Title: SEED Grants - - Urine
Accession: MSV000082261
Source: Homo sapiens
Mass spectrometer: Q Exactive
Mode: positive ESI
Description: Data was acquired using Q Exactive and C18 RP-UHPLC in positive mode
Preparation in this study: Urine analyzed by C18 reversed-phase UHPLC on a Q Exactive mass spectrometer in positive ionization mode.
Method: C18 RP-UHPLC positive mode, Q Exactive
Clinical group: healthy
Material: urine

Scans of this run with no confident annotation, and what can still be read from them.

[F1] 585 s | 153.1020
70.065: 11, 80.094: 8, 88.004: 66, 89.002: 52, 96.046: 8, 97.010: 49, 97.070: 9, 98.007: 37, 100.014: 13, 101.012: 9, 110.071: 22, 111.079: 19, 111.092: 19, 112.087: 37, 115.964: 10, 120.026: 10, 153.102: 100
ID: Mass differences fit C2H2O to 111.092. Small ions: 112.087 C5H10N3+, 111.092 C6H11N2+, 110.071 C5H8N3+, 70.065 C4H8N+. Often a marker: 110.071 (histidine immonium), 70.065 (proline immonium); isomers are possible.

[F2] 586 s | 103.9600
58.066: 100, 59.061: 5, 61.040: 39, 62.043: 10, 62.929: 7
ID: Not annotated.

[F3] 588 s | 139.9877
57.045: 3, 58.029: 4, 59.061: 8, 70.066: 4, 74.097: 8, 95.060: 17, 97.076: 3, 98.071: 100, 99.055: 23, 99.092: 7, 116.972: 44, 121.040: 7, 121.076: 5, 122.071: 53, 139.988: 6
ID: Unknown.

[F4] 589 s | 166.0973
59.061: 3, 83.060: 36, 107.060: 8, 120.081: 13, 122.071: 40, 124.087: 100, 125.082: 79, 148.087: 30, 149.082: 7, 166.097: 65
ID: Ion C8H12N3O+, likely [M+H]+ of C8H11N3O; structure open.
Assigned peaks: 166.097 C8H12N3O+ precursor; 148.087 C8H10N3+ loss of H2O; 124.087 C6H10N3+ loss of C2H2O; 122.071 C6H8N3+ loss of C2H4O; 107.060 C6H7N2+ loss of C2H5NO; 83.060 C4H7N2+ loss of C4H5NO
Possible structures for C8H11N3O [M+H]+ (probability): N-(2,5-dimethylpyrimidin-4-yl)acetamide, CC(=O)Nc1nc(C)ncc1C (in silico) (0.09); CC(=O)Nc1cnc(C)nc1C (in silico) (0.04); CC(=O)Nc1nc(C)cnc1C (in silico) (0.04); something else (0.83)

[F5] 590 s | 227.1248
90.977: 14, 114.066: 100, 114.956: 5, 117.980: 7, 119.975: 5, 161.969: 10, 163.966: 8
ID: Likely inorganic or metal-containing ion.

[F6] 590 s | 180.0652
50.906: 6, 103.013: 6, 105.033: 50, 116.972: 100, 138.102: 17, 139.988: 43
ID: Composition C9H10NO3+; not identified further. Much of the strong signal is not assigned to this ion.

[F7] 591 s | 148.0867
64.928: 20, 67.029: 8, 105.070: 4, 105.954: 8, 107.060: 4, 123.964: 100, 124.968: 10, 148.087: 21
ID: Ion formula probably C8H10N3+. Much of the strong signal is not assigned to this ion.

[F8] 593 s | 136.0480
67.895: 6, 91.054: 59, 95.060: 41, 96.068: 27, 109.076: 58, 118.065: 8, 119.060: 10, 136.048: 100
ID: No annotation.

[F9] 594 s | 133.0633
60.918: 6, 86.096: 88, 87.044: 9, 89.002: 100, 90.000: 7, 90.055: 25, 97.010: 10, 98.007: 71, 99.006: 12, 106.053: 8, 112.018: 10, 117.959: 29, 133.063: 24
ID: Not annotated.

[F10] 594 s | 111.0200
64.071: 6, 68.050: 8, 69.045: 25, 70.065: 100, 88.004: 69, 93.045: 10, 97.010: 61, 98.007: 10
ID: No annotation.

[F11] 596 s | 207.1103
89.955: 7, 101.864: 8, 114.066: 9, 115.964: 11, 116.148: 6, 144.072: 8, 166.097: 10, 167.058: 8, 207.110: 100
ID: Ion formula probably C9H16N2NaO2+. This ion alone may not settle the call.

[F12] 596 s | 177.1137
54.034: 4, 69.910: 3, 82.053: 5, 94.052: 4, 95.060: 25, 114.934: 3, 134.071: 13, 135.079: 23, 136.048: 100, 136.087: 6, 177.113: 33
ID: Ion formula probably C9H13N4+.

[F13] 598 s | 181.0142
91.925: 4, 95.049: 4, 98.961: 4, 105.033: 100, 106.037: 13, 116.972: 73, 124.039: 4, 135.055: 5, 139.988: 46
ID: Likely inorganic or metal-containing ion.

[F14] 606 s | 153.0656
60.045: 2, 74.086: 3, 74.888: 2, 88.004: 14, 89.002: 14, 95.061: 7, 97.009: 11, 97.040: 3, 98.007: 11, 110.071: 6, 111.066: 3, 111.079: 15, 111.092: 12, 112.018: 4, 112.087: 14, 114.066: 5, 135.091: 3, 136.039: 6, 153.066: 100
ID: Composition C7H9N2O2+; not identified further. A better scan would help confirm this.

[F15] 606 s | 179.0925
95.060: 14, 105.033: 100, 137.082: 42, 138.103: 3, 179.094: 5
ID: Ion formula probably C8H11N4O+.
Assigned peaks: 179.094 C8H11N4O+ precursor; 137.082 C6H9N4+ loss of C2H2O; 95.060 C5H7N2+ loss of C3H4N2O
